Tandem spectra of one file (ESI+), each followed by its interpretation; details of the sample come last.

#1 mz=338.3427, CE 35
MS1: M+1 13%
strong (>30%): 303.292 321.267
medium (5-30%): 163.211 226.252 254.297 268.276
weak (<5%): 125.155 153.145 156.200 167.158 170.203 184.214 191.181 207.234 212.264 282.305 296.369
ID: Ion formula C22H44NO+; adduct and structure open. This scan alone may not settle the call. Much of the strong signal is not assigned to this ion. RT = 2475 s

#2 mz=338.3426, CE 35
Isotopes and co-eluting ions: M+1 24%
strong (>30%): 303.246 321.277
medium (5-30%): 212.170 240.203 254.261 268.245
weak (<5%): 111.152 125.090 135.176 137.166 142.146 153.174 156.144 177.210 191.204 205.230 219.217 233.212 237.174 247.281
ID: Ion formula C22H44NO+; adduct and structure open. This scan alone may not settle the call. Much of the strong signal is not assigned to this ion. RT = 2473 s

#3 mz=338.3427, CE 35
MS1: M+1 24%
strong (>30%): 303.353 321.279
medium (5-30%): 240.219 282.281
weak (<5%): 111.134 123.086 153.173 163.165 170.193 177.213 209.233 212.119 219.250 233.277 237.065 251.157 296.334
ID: Ion formula C22H44NO+; adduct and structure open. This scan alone may not settle the call. Much of the strong signal is not assigned to this ion. RT = 2490 s

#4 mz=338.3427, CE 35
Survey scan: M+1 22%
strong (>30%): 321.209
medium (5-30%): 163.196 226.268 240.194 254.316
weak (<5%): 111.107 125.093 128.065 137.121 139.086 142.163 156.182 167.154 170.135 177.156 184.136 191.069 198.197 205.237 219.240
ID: Ion formula C22H44NO+; adduct and structure open. This scan alone may not settle the call. Much of the strong signal is not assigned to this ion. RT = 2480 s

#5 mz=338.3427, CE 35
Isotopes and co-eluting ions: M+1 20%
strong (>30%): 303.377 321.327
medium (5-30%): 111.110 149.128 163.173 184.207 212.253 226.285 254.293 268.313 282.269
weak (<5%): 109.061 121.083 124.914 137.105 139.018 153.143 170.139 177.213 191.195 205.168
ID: Ion formula C22H44NO+; adduct and structure open. This scan alone may not settle the call. Much of the strong signal is not assigned to this ion. RT = 2476 s

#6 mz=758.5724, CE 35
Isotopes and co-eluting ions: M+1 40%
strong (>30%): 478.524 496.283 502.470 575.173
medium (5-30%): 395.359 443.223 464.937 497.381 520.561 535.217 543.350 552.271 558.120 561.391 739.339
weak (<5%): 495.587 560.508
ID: Tentative composition C42H81NO8P+. Much of the strong signal is not assigned to this ion. RT = 2490 s

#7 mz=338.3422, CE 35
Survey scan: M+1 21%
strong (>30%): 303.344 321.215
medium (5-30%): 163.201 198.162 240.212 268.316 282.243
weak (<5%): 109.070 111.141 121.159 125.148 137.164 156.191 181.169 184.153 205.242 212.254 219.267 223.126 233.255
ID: Ion formula C22H44NO+; adduct and structure open. This scan alone may not settle the call. Much of the strong signal is not assigned to this ion. RT = 2481 s

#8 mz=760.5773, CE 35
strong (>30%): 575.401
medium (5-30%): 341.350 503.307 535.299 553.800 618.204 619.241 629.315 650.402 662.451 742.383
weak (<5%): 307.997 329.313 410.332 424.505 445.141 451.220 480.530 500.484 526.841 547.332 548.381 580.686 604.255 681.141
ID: Tentative composition C42H83NO8P+. This scan alone may not settle the call. Much of the strong signal is not assigned to this ion. RT = 2467 s

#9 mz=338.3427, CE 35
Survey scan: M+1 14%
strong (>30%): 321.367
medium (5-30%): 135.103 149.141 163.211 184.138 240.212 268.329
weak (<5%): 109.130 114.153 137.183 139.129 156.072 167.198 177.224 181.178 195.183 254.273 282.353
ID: Ion formula C22H44NO+; adduct and structure open. This scan alone may not settle the call. Much of the strong signal is not assigned to this ion. RT = 2468 s

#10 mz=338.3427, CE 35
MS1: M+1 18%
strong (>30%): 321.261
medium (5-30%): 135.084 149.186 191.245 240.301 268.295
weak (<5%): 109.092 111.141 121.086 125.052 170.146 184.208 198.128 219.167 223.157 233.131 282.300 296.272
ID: Ion formula C22H44NO+; adduct and structure open. This scan alone may not settle the call. Much of the strong signal is not assigned to this ion. RT = 2470 s

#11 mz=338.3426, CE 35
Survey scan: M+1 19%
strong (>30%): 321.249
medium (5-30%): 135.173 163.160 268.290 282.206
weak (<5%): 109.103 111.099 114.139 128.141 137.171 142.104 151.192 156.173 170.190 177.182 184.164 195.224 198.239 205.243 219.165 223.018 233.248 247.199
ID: Ion formula C22H44NO+; adduct and structure open. This scan alone may not settle the call. Much of the strong signal is not assigned to this ion. RT = 2483 s

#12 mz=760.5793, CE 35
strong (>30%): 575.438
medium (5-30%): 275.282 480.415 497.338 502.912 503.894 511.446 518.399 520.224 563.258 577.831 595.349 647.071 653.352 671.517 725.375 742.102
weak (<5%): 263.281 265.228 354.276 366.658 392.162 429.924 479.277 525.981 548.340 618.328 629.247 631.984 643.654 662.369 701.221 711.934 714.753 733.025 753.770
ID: Tentative composition C42H83NO8P+. This scan alone may not settle the call. RT = 2470 s

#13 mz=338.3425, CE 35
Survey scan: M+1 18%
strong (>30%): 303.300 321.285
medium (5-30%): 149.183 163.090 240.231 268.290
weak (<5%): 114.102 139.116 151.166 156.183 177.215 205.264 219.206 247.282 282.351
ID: Ion formula C22H44NO+; adduct and structure open. This scan alone may not settle the call. Much of the strong signal is not assigned to this ion. RT = 2467 s

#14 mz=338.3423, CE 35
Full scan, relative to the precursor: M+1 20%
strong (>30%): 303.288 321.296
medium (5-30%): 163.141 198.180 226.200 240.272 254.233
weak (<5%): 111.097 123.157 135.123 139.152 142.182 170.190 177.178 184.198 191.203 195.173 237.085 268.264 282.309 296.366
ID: Ion formula C22H44NO+; adduct and structure open. This scan alone may not settle the call. Much of the strong signal is not assigned to this ion. RT = 2478 s

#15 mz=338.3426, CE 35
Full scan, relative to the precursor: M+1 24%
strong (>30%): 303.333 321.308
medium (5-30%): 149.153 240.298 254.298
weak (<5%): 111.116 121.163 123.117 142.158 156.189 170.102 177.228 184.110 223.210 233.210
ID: Ion formula C22H44NO+; adduct and structure open. Much of the strong signal is not assigned to this ion. RT = 2471 s

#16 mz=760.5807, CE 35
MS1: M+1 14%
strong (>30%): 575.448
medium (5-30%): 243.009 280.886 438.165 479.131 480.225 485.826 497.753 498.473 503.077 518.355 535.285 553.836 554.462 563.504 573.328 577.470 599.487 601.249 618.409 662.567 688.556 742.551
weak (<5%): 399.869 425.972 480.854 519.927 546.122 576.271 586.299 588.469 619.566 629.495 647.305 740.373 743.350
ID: A weak lead: PE 37:1, C42H82NO8P, [M+H]+. This scan alone may not settle the call. RT = 2468 s.
Peak assignments: 563.504 = C36H67O4+ | 618.409 = C32H61NO8P+

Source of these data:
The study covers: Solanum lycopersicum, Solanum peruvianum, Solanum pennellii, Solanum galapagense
MS platform: LTQ-FT (Thermo Fisher Scientific)
Run details: organism: Solanum pimpinellifolium; cultivar: LA1589; tissue: fruit
Study: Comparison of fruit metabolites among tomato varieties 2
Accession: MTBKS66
